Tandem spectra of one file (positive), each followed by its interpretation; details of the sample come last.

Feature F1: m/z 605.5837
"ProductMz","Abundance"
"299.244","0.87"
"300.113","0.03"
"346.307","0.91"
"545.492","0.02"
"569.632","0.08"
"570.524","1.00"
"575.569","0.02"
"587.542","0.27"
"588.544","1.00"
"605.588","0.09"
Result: Likely inorganic or metal-containing ion. This scan alone may not settle the call. (p = 0.78). tR 22.8 min.

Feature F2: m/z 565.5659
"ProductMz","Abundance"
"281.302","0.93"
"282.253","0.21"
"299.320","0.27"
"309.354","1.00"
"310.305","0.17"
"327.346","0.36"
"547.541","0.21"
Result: Composition C36H73N2O2+; not identified further. This scan alone may not settle the call. tR 22.8 min.

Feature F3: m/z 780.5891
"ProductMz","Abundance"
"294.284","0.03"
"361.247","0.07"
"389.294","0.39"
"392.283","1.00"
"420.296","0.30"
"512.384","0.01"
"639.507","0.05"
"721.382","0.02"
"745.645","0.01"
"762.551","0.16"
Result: Likely the lipid PE 40:3 (C45H84NO8P, [M+H-H2O]+). (p = 0.72). tR 22.8 min.

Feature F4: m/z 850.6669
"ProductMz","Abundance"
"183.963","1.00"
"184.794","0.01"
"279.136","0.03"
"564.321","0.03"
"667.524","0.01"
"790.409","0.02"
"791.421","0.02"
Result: Best ion formula, uncertain: C50H93NO7P+. This scan alone may not settle the call. tR 22.9 min.

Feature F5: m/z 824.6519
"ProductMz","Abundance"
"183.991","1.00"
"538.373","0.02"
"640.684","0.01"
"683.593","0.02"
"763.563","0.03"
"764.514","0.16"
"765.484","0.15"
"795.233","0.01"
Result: Best ion formula, uncertain: C48H91NO7P+. This scan alone may not settle the call. tR 22.9 min.

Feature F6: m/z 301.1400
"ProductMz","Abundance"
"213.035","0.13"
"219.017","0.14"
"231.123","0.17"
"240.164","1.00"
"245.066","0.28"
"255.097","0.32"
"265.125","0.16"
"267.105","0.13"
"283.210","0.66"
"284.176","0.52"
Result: Best ion formula, uncertain: C16H22NaO4+. Another ion of the same compound would help confirm this. tR 23.0 min.

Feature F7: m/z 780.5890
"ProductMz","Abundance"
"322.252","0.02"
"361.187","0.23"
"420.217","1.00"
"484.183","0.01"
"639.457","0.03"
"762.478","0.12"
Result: Best ion formula, uncertain: C45H83NO7P+. This scan alone may not settle the call. tR 23.0 min.

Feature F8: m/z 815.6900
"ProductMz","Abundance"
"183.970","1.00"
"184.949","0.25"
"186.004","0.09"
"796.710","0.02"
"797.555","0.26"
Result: Best ion formula, uncertain: C47H94N2O6P+. The selected precursor is its M+2 isotope peak. tR 23.1 min.

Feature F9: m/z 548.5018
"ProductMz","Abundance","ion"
"107.049","1.00","C7H7O+"
"140.074","0.02",""
"147.161","0.02",""
"149.060","0.68","C9H9O2+"
"163.112","0.15","C11H15O+"
"167.070","0.08","C9H11O3+"
"171.021","0.02",""
"222.848","0.02",""
"406.444","0.02",""
"465.478","0.03",""
Result: Likely Irganox 1076, CCCCCCCCCCCCCCCCCCOC(=O)CCc1cc(C(C)(C)C)c(O)c(C(C)(C)C)c1 or a close isomer (C35H62O3, [M+NH4]+). Class: Fatty Acyls. (p = 0.81). tR 23.2 min.
Possible structures for C35H62O3 [M+NH4]+ (probability): 81% Irganox 1076, CCCCCCCCCCCCCCCCCCOC(=O)CCc1cc(C(C)(C)C)c(O)c(C(C)(C)C)c1; 19% none of these

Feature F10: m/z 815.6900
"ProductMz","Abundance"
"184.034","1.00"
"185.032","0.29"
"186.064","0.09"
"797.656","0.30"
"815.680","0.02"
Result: Best ion formula, uncertain: C47H94N2O6P+. The selected precursor is its M+2 isotope peak. tR 23.3 min.

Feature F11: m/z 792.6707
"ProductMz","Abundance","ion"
"252.269","0.12","C17H34N+"
"264.269","1.00","C18H34N+"
"266.284","0.01",""
"282.279","0.12","C18H36NO+"
"600.608","0.02",""
"612.608","0.03",""
"614.624","0.05","C42H80NO+"
"630.619","0.03",""
"792.670","0.01","C48H90NO7+ (precursor)"
Result: Likely the lipid HexCer 42:2;O2 (C48H91NO8, [M+H-H2O]+). (p = 0.82). tR 23.4 min.

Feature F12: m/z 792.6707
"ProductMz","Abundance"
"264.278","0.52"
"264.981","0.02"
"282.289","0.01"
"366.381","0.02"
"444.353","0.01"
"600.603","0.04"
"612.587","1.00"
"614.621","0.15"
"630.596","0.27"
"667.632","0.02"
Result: Composition C48H90NO7+; not identified further. This scan alone may not settle the call. tR 23.4 min.

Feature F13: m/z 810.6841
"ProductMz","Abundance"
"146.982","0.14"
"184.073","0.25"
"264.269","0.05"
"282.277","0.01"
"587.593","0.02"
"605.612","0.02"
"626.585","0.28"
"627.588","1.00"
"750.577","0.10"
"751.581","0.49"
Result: Best ion formula, uncertain: C48H92NO8+. tR 23.5 min.

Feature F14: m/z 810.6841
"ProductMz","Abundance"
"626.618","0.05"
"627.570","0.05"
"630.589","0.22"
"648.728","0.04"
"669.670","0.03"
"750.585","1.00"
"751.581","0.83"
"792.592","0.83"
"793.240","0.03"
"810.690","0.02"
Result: Best ion formula, uncertain: C48H92NO8+. This scan alone may not settle the call. Some main peaks are unassigned, so the spectrum may be mixed. tR 23.5 min.

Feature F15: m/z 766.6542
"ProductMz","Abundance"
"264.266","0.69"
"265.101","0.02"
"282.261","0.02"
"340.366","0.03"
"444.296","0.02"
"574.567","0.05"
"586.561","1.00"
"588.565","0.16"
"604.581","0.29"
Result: Best ion formula, uncertain: C46H88NO7+. tR 23.5 min.

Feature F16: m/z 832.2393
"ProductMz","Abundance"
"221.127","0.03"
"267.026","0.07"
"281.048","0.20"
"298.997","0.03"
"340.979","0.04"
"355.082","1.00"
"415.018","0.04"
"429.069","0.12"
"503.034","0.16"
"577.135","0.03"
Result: Likely siloxane background ion. This scan alone may not settle the call. (p = 0.93). tR 23.5 min.

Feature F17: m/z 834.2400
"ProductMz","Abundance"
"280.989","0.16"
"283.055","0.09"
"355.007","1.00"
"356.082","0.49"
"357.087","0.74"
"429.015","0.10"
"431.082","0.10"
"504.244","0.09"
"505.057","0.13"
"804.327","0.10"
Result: Likely siloxane background ion. This scan alone may not settle the call. (p = 0.93). tR 23.5 min.

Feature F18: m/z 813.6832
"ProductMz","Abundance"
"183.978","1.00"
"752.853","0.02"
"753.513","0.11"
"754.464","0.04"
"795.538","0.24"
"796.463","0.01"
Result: Best ion formula, uncertain: C47H94N2O6P+. This scan alone may not settle the call. tR 23.6 min.

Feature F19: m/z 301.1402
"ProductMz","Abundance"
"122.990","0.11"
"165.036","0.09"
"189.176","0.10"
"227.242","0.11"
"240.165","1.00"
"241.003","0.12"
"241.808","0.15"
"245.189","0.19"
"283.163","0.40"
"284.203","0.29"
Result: Composition C16H22NaO4+; not identified further. Another ion of the same compound would help confirm this. tR 23.6 min.

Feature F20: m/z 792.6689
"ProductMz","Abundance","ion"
"184.073","0.16","C9H12O4+•"
"185.077","0.04",""
"250.253","0.11","C17H32N+"
"252.269","0.03",""
"262.253","1.00","C18H32N+"
"264.269","0.29","C18H34N+"
"280.264","0.10","C18H34NO+"
"282.279","0.03",""
"614.624","0.05","C42H80NO+"
"630.619","0.03",""
Result: A weak lead: HexCer 42:2;O2, C48H91NO8, [M+H-H2O]+. (p = 0.61). tR 23.7 min.

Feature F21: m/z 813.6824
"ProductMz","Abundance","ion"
"184.037","1.00","C4H11NO5P+"
"618.691","0.02",""
"651.715","0.04","C43H91N2O+"
"753.588","0.12",""
"754.602","0.04",""
"783.404","0.05",""
"784.311","0.08",""
"795.630","0.24",""
"796.623","0.05",""
"813.676","0.02","C47H94N2O6P+ (precursor)"
Result: Likely the lipid SM 42:2;O2 (C47H93N2O6P, [M+H]+). This scan alone may not settle the call. (p = 0.74). tR 23.8 min.

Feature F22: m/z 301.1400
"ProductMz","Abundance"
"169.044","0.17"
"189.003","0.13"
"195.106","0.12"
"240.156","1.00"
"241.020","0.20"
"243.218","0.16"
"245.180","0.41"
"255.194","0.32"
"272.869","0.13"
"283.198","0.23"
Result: Composition C16H22NaO4+; not identified further. Another ion of the same compound would help confirm this. tR 23.8 min.

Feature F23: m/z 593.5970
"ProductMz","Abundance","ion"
"309.327","0.22","C20H41N2+"
"310.310","1.00","C20H40NO+"
"327.337","0.34","C20H43N2O+"
Result: Likely CCCCCCCCCCCCCCCCCC(=O)NCCNC(=O)CCCCCCCCCCCCCCCCC or a close isomer (C38H76N2O2, [M+H]+). Class: Fatty Acyls. (p = 0.75). tR 23.9 min.
Possible structures for C38H76N2O2 [M+H]+ (probability): 75% CCCCCCCCCCCCCCCCCC(=O)NCCNC(=O)CCCCCCCCCCCCCCCCC; 25% none of these

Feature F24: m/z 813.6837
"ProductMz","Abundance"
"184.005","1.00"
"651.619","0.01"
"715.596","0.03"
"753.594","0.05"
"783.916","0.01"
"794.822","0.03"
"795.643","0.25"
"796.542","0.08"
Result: Best ion formula, uncertain: C47H94N2O6P+. This scan alone may not settle the call. tR 23.9 min.

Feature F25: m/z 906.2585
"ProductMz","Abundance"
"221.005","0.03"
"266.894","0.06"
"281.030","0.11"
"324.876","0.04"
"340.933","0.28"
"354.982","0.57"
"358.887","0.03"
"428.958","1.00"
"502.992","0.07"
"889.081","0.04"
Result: Likely siloxane background ion. This scan alone may not settle the call. (p = 0.93). tR 24.0 min.

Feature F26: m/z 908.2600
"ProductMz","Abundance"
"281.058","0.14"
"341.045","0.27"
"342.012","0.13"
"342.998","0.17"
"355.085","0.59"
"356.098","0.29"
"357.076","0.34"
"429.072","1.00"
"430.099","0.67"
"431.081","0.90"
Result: Likely siloxane background ion. This scan alone may not settle the call. (p = 0.93). tR 24.0 min.

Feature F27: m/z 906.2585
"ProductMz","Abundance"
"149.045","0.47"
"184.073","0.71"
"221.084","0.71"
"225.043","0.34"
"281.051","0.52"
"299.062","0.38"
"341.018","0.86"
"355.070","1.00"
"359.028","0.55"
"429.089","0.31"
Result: Small ions: 149.045 C5H9O5+. tR 24.1 min.

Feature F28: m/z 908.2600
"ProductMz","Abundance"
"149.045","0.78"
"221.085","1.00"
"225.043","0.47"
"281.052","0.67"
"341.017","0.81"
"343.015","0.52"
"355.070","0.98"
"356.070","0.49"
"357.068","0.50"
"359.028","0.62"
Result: Small ions: 149.045 C5H9O5+. tR 24.2 min.

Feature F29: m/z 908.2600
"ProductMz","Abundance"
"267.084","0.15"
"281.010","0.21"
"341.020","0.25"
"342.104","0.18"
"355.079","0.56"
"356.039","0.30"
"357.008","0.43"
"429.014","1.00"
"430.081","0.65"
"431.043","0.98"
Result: Likely siloxane background ion. This scan alone may not settle the call. (p = 0.93). tR 24.2 min.

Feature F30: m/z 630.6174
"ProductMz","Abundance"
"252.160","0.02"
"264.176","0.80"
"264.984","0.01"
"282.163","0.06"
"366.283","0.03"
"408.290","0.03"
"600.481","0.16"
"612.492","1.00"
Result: Composition C42H80NO2+; not identified further. This scan alone may not settle the call. Some main peaks are unassigned, so the spectrum may be mixed. tR 24.4 min.

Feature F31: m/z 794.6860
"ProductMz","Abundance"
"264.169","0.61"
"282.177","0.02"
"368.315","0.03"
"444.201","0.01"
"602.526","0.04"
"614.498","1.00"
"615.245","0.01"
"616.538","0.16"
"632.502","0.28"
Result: Composition C48H92NO7+; not identified further. This scan alone may not settle the call. tR 24.4 min.

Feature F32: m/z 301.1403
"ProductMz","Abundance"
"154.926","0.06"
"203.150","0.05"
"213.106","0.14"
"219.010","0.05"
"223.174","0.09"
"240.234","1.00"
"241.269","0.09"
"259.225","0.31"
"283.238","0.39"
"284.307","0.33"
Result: Composition C16H22NaO4+; not identified further. Another ion of the same compound would help confirm this. tR 24.5 min.

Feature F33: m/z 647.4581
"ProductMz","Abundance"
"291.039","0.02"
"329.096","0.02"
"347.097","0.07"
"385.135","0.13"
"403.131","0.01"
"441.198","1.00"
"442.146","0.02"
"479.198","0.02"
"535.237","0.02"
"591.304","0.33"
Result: Composition C42H64O3P+; not identified further. This scan alone may not settle the call. tR 24.5 min.

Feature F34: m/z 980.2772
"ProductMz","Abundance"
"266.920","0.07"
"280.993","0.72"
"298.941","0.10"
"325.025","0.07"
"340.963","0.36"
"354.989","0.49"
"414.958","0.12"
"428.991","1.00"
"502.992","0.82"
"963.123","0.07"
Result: Likely siloxane background ion. This scan alone may not settle the call. (p = 0.93). tR 24.5 min.

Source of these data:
Organism or sample type: Homo sapiens
Acquired on: LTQ Velos ETD
Preparation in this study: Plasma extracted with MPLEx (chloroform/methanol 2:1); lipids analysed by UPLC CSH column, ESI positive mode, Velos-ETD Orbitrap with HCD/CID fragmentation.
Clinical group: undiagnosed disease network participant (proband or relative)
Method: LC-MS/MS lipidomics, positive mode
Material: blood plasma
Data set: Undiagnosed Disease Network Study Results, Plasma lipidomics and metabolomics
